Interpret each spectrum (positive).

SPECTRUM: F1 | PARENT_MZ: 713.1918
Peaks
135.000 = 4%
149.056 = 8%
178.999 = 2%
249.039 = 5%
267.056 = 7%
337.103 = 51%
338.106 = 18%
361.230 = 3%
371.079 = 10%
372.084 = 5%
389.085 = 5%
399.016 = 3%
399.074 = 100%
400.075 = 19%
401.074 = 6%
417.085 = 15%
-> Candidate ion formulas, none certain: C23H41N2O21S+, score 0.11. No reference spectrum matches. Retention time: 364 s.

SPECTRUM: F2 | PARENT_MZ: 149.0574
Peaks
77.037 = 24%
95.047 = 5% C4H8NaO+ loss of C3H2O
105.031 = 100% C5H6NaO+ loss of C2H4O
106.034 = 7%
149.057 = 19% C7H10NaO2+ precursor
-> Ion formula probably C7H10NaO2+. May be an in-source fragment. Retention time: 361 s.

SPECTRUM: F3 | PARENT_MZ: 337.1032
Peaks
77.036 = 2%
95.047 = 1%
105.031 = 31% C5H6NaO+
106.035 = 6%
147.983 = 1%
149.057 = 17% C7H10NaO2+ loss of C11H8O3
150.061 = 4%
151.063 = 1%
160.988 = 15%
161.992 = 3%
164.979 = 1%
178.999 = 9%
180.004 = 1%
182.994 = 1%
185.015 = 1%
197.010 = 5%
198.014 = 2%
211.032 = 1%
215.021 = 2%
229.040 = 1%
249.041 = 1%
337.102 = 100% C18H18NaO5+ precursor
-> [M+Na]+ of C18H18O5, probably Diethylene glycol dibenzoate, O=C(OCCOCCOC(=O)c1ccccc1)c1ccccc1. Likely class: Benzene and substituted derivatives. Retention time: 362 s.
Candidates for C18H18O5 [M+Na]+, with the chance of each: Diethylene glycol dibenzoate, O=C(OCCOCCOC(=O)c1ccccc1)c1ccccc1 (0.86) | other (0.14)

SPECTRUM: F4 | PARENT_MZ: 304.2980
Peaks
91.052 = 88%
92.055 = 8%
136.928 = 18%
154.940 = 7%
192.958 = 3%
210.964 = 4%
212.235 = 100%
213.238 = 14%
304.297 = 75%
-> Ion formula probably C21H38N+. This scan alone may not settle the call. Some main peaks are unassigned, so the spectrum may be mixed. Retention time: 387 s.

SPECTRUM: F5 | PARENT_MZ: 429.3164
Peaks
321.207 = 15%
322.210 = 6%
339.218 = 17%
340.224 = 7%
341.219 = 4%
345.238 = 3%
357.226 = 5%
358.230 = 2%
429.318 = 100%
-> Ion formula probably C24H45O6+. This scan alone may not settle the call. Retention time: 431 s.

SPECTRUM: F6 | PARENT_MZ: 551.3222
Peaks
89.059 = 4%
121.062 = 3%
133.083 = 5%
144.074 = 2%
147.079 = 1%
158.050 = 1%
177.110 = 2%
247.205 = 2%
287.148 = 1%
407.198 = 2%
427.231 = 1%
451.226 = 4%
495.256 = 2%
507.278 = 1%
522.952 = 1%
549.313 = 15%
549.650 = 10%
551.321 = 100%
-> Losses from the precursor: C4H8 to 495.256. Small ions: 89.059 C4H9O2+. Commonly read as 89.059 (polyethylene glycol unit), though other structures fit. No confident formula. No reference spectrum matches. Retention time: 415 s.

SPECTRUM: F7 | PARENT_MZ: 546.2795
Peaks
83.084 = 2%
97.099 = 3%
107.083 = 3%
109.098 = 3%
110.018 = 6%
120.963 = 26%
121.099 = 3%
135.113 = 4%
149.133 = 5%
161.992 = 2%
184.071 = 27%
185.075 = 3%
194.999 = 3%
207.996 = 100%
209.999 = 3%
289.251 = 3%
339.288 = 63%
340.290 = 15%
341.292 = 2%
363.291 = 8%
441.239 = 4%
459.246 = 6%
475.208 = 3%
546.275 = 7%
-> The ion is C24H46NNaO9P+. Retention time: 387 s.

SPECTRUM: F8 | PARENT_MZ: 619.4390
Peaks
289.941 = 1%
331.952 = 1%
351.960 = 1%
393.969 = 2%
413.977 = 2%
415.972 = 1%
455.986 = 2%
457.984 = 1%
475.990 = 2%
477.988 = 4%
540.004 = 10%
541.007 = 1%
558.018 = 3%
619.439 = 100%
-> Ion formula probably C31H64NaO10+. Another ion of the same compound would help confirm this. Retention time: 436 s.

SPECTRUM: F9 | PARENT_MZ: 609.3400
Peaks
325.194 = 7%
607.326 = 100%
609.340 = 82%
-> Ion formula probably C34H50NaO8+. This scan alone may not settle the call. Retention time: 449 s.

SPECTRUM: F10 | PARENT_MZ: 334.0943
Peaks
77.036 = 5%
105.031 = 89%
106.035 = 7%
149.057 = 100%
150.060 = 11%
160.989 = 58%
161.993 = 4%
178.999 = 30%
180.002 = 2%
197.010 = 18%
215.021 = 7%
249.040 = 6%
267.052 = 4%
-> Candidate ion formulas, none certain: C11H21NNaO7S+, score 0.14. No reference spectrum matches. Retention time: 364 s.

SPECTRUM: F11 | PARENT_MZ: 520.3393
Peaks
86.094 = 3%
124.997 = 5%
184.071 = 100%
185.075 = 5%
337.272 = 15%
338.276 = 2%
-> The ion is C26H51NO7P+. This scan alone may not settle the call. Retention time: 372 s.

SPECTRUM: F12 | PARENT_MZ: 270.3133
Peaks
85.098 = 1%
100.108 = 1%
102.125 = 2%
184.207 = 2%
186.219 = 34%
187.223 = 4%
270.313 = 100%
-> Ion formula probably C18H40N+. This scan alone may not settle the call. Retention time: 370 s.

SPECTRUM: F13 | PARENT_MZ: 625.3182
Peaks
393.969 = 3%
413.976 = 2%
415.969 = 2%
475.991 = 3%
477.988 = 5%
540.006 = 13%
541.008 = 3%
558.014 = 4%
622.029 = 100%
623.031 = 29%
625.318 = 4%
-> The ion is C30H50NaO12+. Another ion of the same compound would help confirm this. Some main peaks are unassigned, so the spectrum may be mixed. Retention time: 350 s.

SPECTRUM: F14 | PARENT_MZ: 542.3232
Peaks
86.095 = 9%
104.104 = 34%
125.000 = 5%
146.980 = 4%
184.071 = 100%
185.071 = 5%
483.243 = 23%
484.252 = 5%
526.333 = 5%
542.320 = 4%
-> The ion is C28H49NO7P+. Retention time: 379 s.

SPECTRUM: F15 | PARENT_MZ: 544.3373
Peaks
83.087 = 3%
86.094 = 5%
97.100 = 3%
107.083 = 8%
120.964 = 8%
121.096 = 3%
146.980 = 73%
147.982 = 3%
161.989 = 4%
176.989 = 7%
184.071 = 21%
195.001 = 9%
207.994 = 17%
282.028 = 4%
339.287 = 100% C21H39O3+
340.290 = 16%
341.291 = 3%
379.278 = 4%
380.281 = 3%
441.238 = 18% C23H38O6P+ loss of C5H13NO
457.202 = 5%
459.248 = 55% C23H40O7P+ loss of C5H11N
460.241 = 9% C22H39NO7P+ loss of C6H12
475.215 = 10%
485.264 = 46% C25H42O7P+ loss of C3H9N
486.268 = 9%
487.263 = 3%
544.336 = 21% C28H51NO7P+ precursor
-> Ion formula probably C28H51NO7P+. Likely class: Glycerophospholipids. Retention time: 394 s.

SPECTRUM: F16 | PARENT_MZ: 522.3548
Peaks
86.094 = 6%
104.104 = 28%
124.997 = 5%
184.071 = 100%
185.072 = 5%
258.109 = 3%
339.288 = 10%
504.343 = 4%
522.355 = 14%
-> The ion is C26H53NO7P+. This scan alone may not settle the call. Retention time: 401 s.

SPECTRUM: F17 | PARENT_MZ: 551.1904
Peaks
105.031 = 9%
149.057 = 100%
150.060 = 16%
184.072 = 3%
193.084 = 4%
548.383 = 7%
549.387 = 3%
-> Ion formula probably C30H31O10+. This scan alone may not settle the call. Some main peaks are unassigned, so the spectrum may be mixed. Retention time: 403 s.

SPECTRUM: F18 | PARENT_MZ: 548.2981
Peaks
79.052 = 4%
81.065 = 4%
88.034 = 3%
93.066 = 6%
95.082 = 5%
104.104 = 6%
105.066 = 5%
109.101 = 5% C8H13+
119.082 = 3%
123.114 = 5%
147.114 = 5%
149.132 = 4%
173.019 = 8%
184.070 = 16%
185.075 = 5%
337.101 = 3%
357.153 = 4%
363.287 = 100% C23H39O3+ loss of C3H8NO6P
364.292 = 26%
365.292 = 6%
462.193 = 4%
545.339 = 7%
546.337 = 4%
-> Ion formula probably C26H47NO9P+. Retention time: 380 s.

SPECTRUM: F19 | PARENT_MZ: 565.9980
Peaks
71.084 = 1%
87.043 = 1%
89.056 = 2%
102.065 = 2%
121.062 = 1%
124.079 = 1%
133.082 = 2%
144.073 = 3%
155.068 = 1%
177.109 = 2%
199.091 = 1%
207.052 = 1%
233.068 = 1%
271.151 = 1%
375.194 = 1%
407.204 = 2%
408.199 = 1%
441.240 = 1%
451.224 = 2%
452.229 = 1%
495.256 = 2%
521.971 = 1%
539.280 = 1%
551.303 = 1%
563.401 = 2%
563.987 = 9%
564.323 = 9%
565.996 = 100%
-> Small ions: 87.043 C4H7O2+, 71.084 C5H11+. No confident formula. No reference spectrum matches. Retention time: 414 s.

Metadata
Source: Homo sapiens
Mass spectrometer: maXis
Run details: clinical group: pregnant; material: vaginal swab; method: C18 RP-UHPLC, positive, Bruker maXis Impact; treatment: before probiotic supplement
Dataset: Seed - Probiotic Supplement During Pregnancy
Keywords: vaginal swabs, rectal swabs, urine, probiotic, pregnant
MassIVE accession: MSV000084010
